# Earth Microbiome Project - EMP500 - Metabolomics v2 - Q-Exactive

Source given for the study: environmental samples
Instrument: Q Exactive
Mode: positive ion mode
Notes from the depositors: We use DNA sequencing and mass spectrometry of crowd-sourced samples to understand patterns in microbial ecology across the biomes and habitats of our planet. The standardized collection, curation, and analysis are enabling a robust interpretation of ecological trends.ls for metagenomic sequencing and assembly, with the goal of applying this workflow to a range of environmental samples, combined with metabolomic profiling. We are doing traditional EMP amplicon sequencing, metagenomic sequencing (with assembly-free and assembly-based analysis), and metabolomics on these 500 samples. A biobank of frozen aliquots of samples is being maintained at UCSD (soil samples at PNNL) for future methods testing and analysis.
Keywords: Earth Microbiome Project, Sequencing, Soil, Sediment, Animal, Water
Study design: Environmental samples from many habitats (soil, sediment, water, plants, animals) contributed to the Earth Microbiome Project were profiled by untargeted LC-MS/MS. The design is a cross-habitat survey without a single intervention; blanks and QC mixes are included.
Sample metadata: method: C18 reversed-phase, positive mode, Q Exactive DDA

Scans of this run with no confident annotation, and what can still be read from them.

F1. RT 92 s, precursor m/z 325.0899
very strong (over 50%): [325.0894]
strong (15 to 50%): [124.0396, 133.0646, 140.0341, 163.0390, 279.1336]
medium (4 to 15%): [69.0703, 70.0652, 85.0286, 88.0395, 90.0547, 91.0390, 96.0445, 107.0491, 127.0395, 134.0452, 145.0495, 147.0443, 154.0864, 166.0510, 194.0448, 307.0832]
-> Small ions: 154.0864 C8H12NO2+, 145.0495 C6H9O4+, 140.0341 C6H6NO3+, 124.0396 C6H6NO2+, 107.0491 C7H7O+, 96.0445 C5H6NO+, 91.0390 C3H7O3+, 90.0547 C3H8NO2+, 88.0395 C3H6NO2+, 85.0286 C4H5O2+, 70.0652 C4H8N+, 69.0703 C5H9+.

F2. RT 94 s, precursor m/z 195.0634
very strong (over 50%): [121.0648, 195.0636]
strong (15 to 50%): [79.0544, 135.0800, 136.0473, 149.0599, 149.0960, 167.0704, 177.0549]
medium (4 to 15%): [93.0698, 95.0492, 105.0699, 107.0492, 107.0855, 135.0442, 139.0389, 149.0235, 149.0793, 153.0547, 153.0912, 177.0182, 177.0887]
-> Composition C8H12NaO4+; not identified further. Another ion of the same compound would help confirm this.

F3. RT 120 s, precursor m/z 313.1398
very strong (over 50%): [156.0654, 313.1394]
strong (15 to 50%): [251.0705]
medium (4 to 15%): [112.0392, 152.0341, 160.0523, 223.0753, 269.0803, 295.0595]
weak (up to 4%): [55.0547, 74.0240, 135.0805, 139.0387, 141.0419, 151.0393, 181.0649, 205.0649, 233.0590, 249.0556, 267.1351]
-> Candidate ion formulas, none certain: C14H21N2O6+ (58% of fragment height). Small ions: 156.0654 C7H10NO3+, 112.0392 C5H6NO2+.
